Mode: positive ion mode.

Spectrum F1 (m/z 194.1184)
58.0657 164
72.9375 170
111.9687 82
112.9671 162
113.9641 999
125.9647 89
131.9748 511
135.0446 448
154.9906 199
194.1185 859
Precursor loses C3H9N to 135.0446. Small ions: 58.0657 C3H8N+. Elutes at 5.1 min.

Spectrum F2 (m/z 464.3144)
95.0857 180 C7H11+
98.9843 219 H4O4P+
155.0107 375 C3H8O5P+
183.0424 612 C5H12O5P+
292.3003 999 C20H38N+
293.3036 245
310.3109 625 C20H40NO+
339.2899 313 C21H39O3+
446.3036 269 C23H45NO5P+
464.3141 330 C23H47NO6P+ precursor
A weak lead: LPE O-18:2, C23H46NO6P, [M+H]+. Elutes at 5.2 min.

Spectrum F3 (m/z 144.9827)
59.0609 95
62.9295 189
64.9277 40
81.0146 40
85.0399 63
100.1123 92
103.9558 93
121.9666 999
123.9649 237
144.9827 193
Likely inorganic or metal-containing ion. Elutes at 5.2 min.

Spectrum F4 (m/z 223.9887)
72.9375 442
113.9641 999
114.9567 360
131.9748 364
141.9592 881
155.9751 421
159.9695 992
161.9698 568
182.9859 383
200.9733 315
Likely inorganic or metal-containing ion. Elutes at 5.3 min.

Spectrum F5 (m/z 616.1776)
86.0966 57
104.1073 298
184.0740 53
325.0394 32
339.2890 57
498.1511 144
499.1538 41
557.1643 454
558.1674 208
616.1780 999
Small ions: 104.1073 C5H14NO+, 86.0966 C5H12N+. Often a marker: 104.1073 (choline); isomers are possible. Elutes at 5.2 min.

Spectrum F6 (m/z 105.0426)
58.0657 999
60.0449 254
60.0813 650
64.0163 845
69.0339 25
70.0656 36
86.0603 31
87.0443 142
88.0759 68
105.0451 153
Ion formula C4H6N2Na+; adduct and structure open. This ion alone may not settle the call. Elutes at 5.2 min.

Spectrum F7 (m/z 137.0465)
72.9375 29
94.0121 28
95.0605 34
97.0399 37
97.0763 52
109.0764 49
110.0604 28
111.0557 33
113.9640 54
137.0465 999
Best ion formula, uncertain: C5H5N4O+. This scan alone may not settle the call. Elutes at 5.2 min.

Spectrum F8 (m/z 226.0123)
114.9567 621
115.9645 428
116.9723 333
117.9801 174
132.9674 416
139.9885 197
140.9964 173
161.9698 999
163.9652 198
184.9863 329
Likely inorganic or metal-containing ion. Elutes at 5.3 min.

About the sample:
Source: Mus musculus
Mass spectrometer: Q Exactive
Study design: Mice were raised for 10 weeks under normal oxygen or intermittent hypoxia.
Sample: material: pulmonary artery
Study: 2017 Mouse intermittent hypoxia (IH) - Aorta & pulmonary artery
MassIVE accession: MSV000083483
